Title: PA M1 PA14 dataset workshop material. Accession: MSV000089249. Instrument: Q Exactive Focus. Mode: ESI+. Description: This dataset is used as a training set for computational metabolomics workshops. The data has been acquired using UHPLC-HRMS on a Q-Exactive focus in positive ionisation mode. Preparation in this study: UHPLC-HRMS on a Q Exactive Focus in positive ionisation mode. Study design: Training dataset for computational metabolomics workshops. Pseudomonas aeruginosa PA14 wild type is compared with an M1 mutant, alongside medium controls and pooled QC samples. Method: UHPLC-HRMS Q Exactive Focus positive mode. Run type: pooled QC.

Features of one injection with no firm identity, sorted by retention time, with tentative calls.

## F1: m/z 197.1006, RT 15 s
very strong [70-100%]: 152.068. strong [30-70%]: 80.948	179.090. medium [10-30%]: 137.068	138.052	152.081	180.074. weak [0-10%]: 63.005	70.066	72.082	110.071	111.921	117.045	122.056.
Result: The ion is C6H14N4NaO2+. Another ion of the same compound would help confirm this.

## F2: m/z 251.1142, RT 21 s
very strong [70-100%]: 104.053	205.108 [C10H13N4O+ (CH2O2 lost)]	233.103 [C11H13N4O2+ (H2O lost)]	251.113 [precursor]. strong [30-70%]: 56.050 [C3H6N+]. medium [10-30%]: 61.011	177.113. weak [0-10%]: 70.066 [C4H8N+]	102.055 [C4H8NO2+]	110.071 [C5H8N3+]	120.066 [C4H10NO3+]	125.071 [C6H9N2O+]	130.049	136.050 [C6H6N3O+].
Result: C11H15N4O3+; most likely C11H14N4O3 as [M+H]+. No structure assigned. This scan alone may not settle the call.

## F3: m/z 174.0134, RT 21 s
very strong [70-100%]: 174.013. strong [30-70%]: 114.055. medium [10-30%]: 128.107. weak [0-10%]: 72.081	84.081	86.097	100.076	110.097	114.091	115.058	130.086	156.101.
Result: No annotation.

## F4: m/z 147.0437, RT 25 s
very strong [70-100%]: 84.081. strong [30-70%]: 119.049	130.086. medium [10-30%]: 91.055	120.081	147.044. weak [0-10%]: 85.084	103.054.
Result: Losses from the precursor: CO to 119.049. Low-mass fragments fit 103.054 C8H7+, 91.055 C7H7+, 84.081 C5H10N+.

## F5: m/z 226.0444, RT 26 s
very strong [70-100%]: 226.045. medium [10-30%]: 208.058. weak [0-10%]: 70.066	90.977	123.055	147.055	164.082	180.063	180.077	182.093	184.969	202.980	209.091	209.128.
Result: Low-mass fragments fit 123.055 C6H7N2O+.

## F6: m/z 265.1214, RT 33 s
very strong [70-100%]: 122.071	201.123 [C9H17N2O3+ (CH4OS lost)]. strong [30-70%]: 74.061 [C3H8NO+]	127.087 [C6H11N2O+]	265.121 [precursor]. medium [10-30%]: 56.050 [C3H6N+]	69.034 [C4H5O+]	144.047 [C6H10NOS+]	155.118 [C8H15N2O+]	173.092 [C7H13N2O3+ (C3H8OS lost)]	219.115	230.047	247.068	247.109.
Result: The ion is C10H21N2O4S+. Likely class: Carboxylic acids and derivatives.

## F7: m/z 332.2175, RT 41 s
very strong [70-100%]: 72.081 [C4H10N+]	86.097 [C5H12N+]. strong [30-70%]: 84.081 [C5H10N+]	201.123 [C9H17N2O3+]	219.133 [C9H19N2O4+]	332.217 [precursor]. medium [10-30%]: 130.050 [C5H8NO3+]	148.060 [C5H10NO4+]	157.134 [C8H17N2O+]	170.117 [C9H16NO2+]	185.128 [C9H17N2O2+]	219.098 [C8H15N2O5+]. weak [0-10%]: 233.148	314.170.
Result: [M+H]+ of C15H29N3O5; a weak lead is Ile-Val-Thr, CCC(C)C(N)C(=O)NC(C(=O)NC(C(=O)O)C(C)O)C(C)C or something close to it.
Structure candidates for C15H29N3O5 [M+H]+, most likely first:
  Ile-Thr-Val, CCC(C)C(N)C(=O)NC(C(=O)NC(C(=O)O)C(C)C)C(C)O (0.06)
  Leu-Thr-Val, CC(C)CC(N)C(=O)NC(C(=O)NC(C(=O)O)C(C)C)C(C)O (0.05)
  Ile-Val-Thr, CCC(C)C(N)C(=O)NC(C(=O)NC(C(=O)O)C(C)O)C(C)C (0.04)
  other (0.85)

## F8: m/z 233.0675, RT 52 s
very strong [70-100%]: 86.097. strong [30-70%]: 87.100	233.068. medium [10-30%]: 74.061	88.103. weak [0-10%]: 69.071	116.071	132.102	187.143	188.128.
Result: Low-mass fragments fit 86.097 C5H12N+, 74.061 C3H8NO+.

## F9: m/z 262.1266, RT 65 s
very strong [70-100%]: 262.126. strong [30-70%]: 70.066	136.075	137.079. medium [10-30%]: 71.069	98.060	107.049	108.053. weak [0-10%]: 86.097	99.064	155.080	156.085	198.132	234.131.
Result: cyclo(tyrosyl-prolyl), O=C1NC(Cc2ccc(O)cc2)C(=O)N2CCCC12 or a close isomer (C14H16N2O3, [M+H]+). Likely class: Carboxylic acids and derivatives. What was isolated is the M+1 isotope of that ion.

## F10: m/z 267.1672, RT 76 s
very strong [70-100%]: 267.167 [precursor]. medium [10-30%]: 154.083 [C6H13NNaO2+]. weak [0-10%]: 72.081 [C4H10N+]	74.060 [C3H8NO+]	112.037 [C3H7NNaO2+]	120.081 [C8H10N+]	122.071	203.079.
Result: [M+Na]+ of C12H24N2O3; probably Leucylleucine, CC(C)CC(N)C(=O)NC(CC(C)C)C(=O)O or a near isomer. Another ion of the same compound would help confirm this.

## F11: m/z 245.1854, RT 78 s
very strong [70-100%]: 86.097 [C5H12N+]. medium [10-30%]: 144.080	199.134 [C11H19O3+ (CH6N2 lost)]. weak [0-10%]: 69.071 [C5H9+]	70.066	84.045 [C4H6NO+]	85.048	87.100	132.102 [C6H14NO2+]	181.097	197.128 [C10H17N2O2+ (C2H8O lost)]	202.086	245.186 [precursor].
Result: [M+H]+ of C12H24N2O3; probably Leucylleucine, CC(C)CC(N)C(=O)NC(CC(C)C)C(=O)O or a near isomer.
Structure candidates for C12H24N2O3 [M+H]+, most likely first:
  Leucylleucine, CC(C)CC(N)C(=O)NC(CC(C)C)C(=O)O (0.23)
  H-Leu-Ile-OH, CCC(C)C(NC(=O)C(N)CC(C)C)C(=O)O (0.11)
  H-Ile-Leu-OH, CCC(C)C(N)C(=O)NC(CC(C)C)C(=O)O (0.06)
  Isoleucylisoleucine, CCC(C)C(N)C(=O)NC(C(=O)O)C(C)CC (0.03)
  other (0.57)

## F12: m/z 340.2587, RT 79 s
very strong [70-100%]: 340.259 [precursor]. strong [30-70%]: 114.091 [C6H12NO+]	209.164 [C12H21N2O+]	322.248 [C18H32N3O2+ (H2O lost)]. medium [10-30%]: 96.081 [C6H10N+]	113.107 [C6H13N2+]	227.175 [C12H23N2O2+]. weak [0-10%]: 69.070 [C5H9+]	181.134 [C10H17N2O+]	226.191 [C12H24N3O+]	227.138 [C11H19N2O3+].
Result: Likely O=C1CCCCCNC(=O)CCCCCNC(=O)CCCCCN1 (C18H33N3O3, [M+H]+).
Structure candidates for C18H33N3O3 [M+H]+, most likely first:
  O=C1CCCCCNC(=O)CCCCCNC(=O)CCCCCN1 (0.75)
  other (0.25)

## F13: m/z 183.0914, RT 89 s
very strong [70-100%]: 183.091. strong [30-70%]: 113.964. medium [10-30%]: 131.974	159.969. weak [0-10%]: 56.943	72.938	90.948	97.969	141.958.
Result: Likely inorganic or metal-containing ion.

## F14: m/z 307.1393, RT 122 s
very strong [70-100%]: 166.060 [C7H8N3O2+]	194.055 [C8H8N3O3+]	261.133	307.138 [precursor]. strong [30-70%]: 193.071. medium [10-30%]: 243.123. weak [0-10%]: 69.070 [C5H9+].
Result: C14H19N4O4+; most likely C14H18N4O4 as [M+H]+. No structure assigned.
Structure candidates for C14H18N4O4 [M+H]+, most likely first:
  CCC(C)C(NC(=O)c1cc(C)c2c(=O)[nH][nH]c2n1)C(=O)O (in silico) (0.14)
  other (0.86)

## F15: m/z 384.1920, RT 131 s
very strong [70-100%]: 276.159 [C16H22NO3+]. medium [10-30%]: 111.056 [C5H7N2O+]	175.063 [C10H9NO2+•]	384.191 [precursor]. weak [0-10%]: 81.045.
Result: Ion formula probably C21H26N3O4+.
